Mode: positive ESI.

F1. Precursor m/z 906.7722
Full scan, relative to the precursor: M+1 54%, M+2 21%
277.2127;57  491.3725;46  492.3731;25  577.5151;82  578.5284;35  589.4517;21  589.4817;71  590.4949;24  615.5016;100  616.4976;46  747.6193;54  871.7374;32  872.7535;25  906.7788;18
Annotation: Composition C55H104NO8+; not identified further. It comes off at 6.5 min. Energy setting: 20.

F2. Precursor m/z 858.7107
109.1022;4(C8H13+)  121.0989;6  135.1103;15  147.1227;11  161.1335;12(C12H17+)  175.1470;5(C13H19+)  201.1659;4  257.2309;7  299.2769;6  397.3849;100(C29H49+)  398.3860;34  399.3921;6  825.6968;8
Annotation: [M+NH4]+ of C53H92O7; a weak lead is Sitoindoside II, CCCCCCCCC=CCCCCCCCC(=O)OCC1OC(OC2CCC3(C)C(=CCC4C3CCC3(C)C(C(C)CCC(CC)C(C)C)CCC43)C2)C(O)C(O)C1O or something close to it. Class: Steroids and steroid derivatives. A better scan would help confirm this. Confidence 0.52. It comes off at 6.5 min. Energy setting: 20.
Chance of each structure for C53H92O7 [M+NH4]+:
  0.52 Sitoindoside II, CCCCCCCCC=CCCCCCCCC(=O)OCC1OC(OC2CCC3(C)C(=CCC4C3CCC3(C)C(C(C)CCC(CC)C(C)C)CCC43)C2)C(O)C(O)C1O
  0.48 not listed

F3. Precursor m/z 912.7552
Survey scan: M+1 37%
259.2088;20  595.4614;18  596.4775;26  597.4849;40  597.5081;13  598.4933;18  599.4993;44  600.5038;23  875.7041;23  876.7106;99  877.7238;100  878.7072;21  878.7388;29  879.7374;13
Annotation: Composition C57H102NO7+; not identified further. A better scan would help confirm this. It comes off at 6.5 min. Energy setting: 20.

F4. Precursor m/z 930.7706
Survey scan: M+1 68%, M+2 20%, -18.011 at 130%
275.2016;58(C18H27O2+)  339.2892;28(C21H39O3+)  491.3687;91(C37H47+)  493.3856;81(C37H49+)  494.4021;64  601.5177;78(C39H69O4+)  603.5264;100  604.5431;34(C39H72O4+•)  613.4758;64  613.5015;46(C36H69O7+)  614.4805;32  615.4940;72  617.5193;40  897.7259;36
Annotation: Composition C57H104NO8+; not identified further. Class: Glycerolipids. Confidence 0.94. It comes off at 6.5 min. Energy setting: 20.

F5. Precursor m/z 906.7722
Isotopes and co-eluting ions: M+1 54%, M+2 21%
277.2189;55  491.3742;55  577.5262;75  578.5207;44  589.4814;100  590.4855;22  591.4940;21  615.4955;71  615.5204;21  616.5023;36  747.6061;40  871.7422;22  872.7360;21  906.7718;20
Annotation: Composition C55H104NO8+; not identified further. It comes off at 6.5 min. Energy setting: 20.

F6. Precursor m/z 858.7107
147.1223;11  189.1621;5  243.2126;6  397.3835;100(C29H49+)  398.3836;31  409.2900;7(C31H37+)
Annotation: [M+NH4]+ of C53H92O7; probably Sitoindoside II, CCCCCCCCC=CCCCCCCCC(=O)OCC1OC(OC2CCC3(C)C(=CCC4C3CCC3(C)C(C(C)CCC(CC)C(C)C)CCC43)C2)C(O)C(O)C1O or a near isomer. Class: Steroids and steroid derivatives. A better scan would help confirm this. Confidence 0.71. It comes off at 6.5 min. Energy setting: 20.
Chance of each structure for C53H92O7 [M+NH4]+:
  0.38 Sitoindoside II, CCCCCCCCC=CCCCCCCCC(=O)OCC1OC(OC2CCC3(C)C(=CCC4C3CCC3(C)C(C(C)CCC(CC)C(C)C)CCC43)C2)C(O)C(O)C1O
  0.05 CCCCCCCCCC=CCCCCCCCC(=O)OCC1OC(OC2CCC3(C)C(=CCC4C3CCC3(C)C(C(C)CCC(C)C(C)C)CCC43)C2)C(O)C(O)C1O
  0.04 CCCCCCCCCCCCCCCCCCC(=O)OCC1OC(OC2CCC3(C)C(=CCC4C3CCC3(C)C(C(C)C=CC(C)C(C)C)CCC43)C2)C(O)C(O)C1O
  0.53 not listed

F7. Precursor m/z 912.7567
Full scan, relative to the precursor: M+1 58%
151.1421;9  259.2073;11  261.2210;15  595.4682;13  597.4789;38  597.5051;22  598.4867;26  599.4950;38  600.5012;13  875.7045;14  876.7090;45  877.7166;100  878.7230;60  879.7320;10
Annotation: Best ion formula, uncertain: C57H102NO7+. A better scan would help confirm this. It comes off at 6.5 min. Energy setting: 20.

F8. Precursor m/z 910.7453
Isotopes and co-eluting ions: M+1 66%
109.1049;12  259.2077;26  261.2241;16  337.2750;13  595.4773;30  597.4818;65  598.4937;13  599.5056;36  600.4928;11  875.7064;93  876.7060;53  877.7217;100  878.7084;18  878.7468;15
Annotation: Composition C57H100NO7+; not identified further. A better scan would help confirm this. It comes off at 6.5 min. Energy setting: 20.

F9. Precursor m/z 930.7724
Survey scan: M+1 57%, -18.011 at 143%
491.3787;100  492.3767;29(C37H48+•)  493.3739;47(C26H53O8+)  493.4006;34  601.5123;76  603.5361;68(C39H71O4+)  604.5334;21(C38H70NO4+)  613.4907;22  615.4935;77  617.5223;24  773.6270;28(C48H85O7+)  895.7190;19  896.7498;21(C57H100O7+•)  897.7485;29
Annotation: Best ion formula, uncertain: C57H104NO8+. Confidence 0.66. It comes off at 6.5 min. Energy setting: 20.

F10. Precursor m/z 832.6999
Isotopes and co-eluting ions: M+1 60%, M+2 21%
109.1002;7(C8H13+)  161.1327;7(C12H17+)  163.1543;7  189.1541;16  397.3466;9(C28H45O+)  397.3827;100(C29H49+)  398.3743;16  398.3926;15(C29H50+•)  399.3983;16(C29H51+)  401.2901;9(C22H41O6+)  401.3085;10(C29H39N+•)  575.4995;9  690.5833;17(C43H78O6+•)  799.4267;8
Annotation: [M+NH4]+ of C51H90O7; probably Sitoindoside I, CCCCCCCCCCCCCCCC(=O)OCC1OC(OC2CCC3(C)C(=CCC4C3CCC3(C)C(C(C)CCC(CC)C(C)C)CCC43)C2)C(O)C(O)C1O or a near isomer. Class: Steroids and steroid derivatives. Confidence 0.84. It comes off at 6.5 min. Energy setting: 20.
Chance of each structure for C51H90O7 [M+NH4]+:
  0.32 Sitoindoside I, CCCCCCCCCCCCCCCC(=O)OCC1OC(OC2CCC3(C)C(=CCC4C3CCC3(C)C(C(C)CCC(CC)C(C)C)CCC43)C2)C(O)C(O)C1O
  0.08 CCCCCCCCCCCCCCCC(=O)OC1C(OC2CCC3(C)C(=CCC4C3CCC3(C)C(C(C)CCC(CC)C(C)C)CCC43)C2)OC(CO)C(O)C1O
  0.08 CCC(CCC(C)C1CCC2C3CC=C4CC(OC5OC(COC(=O)CCCCCCCCCCCCC(C)C)C(O)C(O)C5O)CCC4(C)C3CCC12C)C(C)C
  0.06 CCCCCCCCCCCCCCCC(=O)OC1C(O)C(CO)OC(OC2CCC3(C)C(=CCC4C3CCC3(C)C(C(C)CCC(CC)C(C)C)CCC43)C2)C1O
  0.06 CCCCCCCCCCCCCCCC(=O)OC1C(CO)OC(OC2CCC3(C)C(=CCC4C3CCC3(C)C(C(C)CCC(CC)C(C)C)CCC43)C2)C(O)C1O
  0.40 not listed

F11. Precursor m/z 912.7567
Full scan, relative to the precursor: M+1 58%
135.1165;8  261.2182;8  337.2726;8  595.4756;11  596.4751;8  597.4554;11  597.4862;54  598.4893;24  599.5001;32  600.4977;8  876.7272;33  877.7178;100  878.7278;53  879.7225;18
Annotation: Composition C57H102NO7+; not identified further. A better scan would help confirm this. It comes off at 6.5 min. Energy setting: 20.

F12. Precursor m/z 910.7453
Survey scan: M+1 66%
149.1311;6  259.2052;15(C18H27O+)  261.2225;12(C18H29O+)  337.2719;9(C21H37O3+)  595.4675;16  597.4881;53(C39H65O4+)  598.4805;12  599.5033;33(C39H67O4+)  600.5102;7  735.6306;7(C49H83O4+)  875.7125;38(C57H95O6+ (H2O + NH3 lost))  876.7109;28(C56H94NO6+ (CH6O lost))  877.7224;100  878.7240;30
Annotation: Composition C57H100NO7+; not identified further. Class: Glycerolipids. Confidence 0.98. It comes off at 6.5 min. Energy setting: 20.

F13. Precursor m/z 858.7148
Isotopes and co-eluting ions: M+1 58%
149.1346;5  161.1327;5(C12H17+)  243.2090;5  391.2759;6  397.3823;100(C29H49+)  398.3851;40  409.2921;6
Annotation: [M+NH4]+ of C53H92O7; a weak lead is Sitoindoside II, CCCCCCCCC=CCCCCCCCC(=O)OCC1OC(OC2CCC3(C)C(=CCC4C3CCC3(C)C(C(C)CCC(CC)C(C)C)CCC43)C2)C(O)C(O)C1O or something close to it. Class: Steroids and steroid derivatives. Confidence 0.54. It comes off at 6.5 min. Energy setting: 20.
Chance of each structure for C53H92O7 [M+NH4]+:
  0.54 Sitoindoside II, CCCCCCCCC=CCCCCCCCC(=O)OCC1OC(OC2CCC3(C)C(=CCC4C3CCC3(C)C(C(C)CCC(CC)C(C)C)CCC43)C2)C(O)C(O)C1O
  0.46 not listed

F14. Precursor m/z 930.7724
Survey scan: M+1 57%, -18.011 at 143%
161.1362;17  277.2205;22  491.3694;72(C37H47+)  492.3781;28  493.3863;56(C30H53O5+)  601.5237;29  603.5296;56  603.5505;26  604.5438;22(C39H72O4+•)  615.4982;100(C39H67O5+)  616.5024;28  773.6248;38(C48H85O7+)  774.6311;21  895.7051;27
Annotation: Best ion formula, uncertain: C57H104NO8+. It comes off at 6.5 min. Energy setting: 20.

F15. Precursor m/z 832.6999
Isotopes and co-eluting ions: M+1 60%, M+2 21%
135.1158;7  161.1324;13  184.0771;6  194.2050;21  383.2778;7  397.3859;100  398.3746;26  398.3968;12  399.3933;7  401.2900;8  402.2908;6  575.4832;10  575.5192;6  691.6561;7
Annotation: Composition C51H94NO7+; not identified further. A better scan would help confirm this. It comes off at 6.5 min. Energy setting: 20.

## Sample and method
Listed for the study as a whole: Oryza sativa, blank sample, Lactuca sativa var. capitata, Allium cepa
Instrument: Waters Xevo G2 Q-Tof
Sample metadata: tissue: seed; cultivar: Enrei; organism: Glycine max
Data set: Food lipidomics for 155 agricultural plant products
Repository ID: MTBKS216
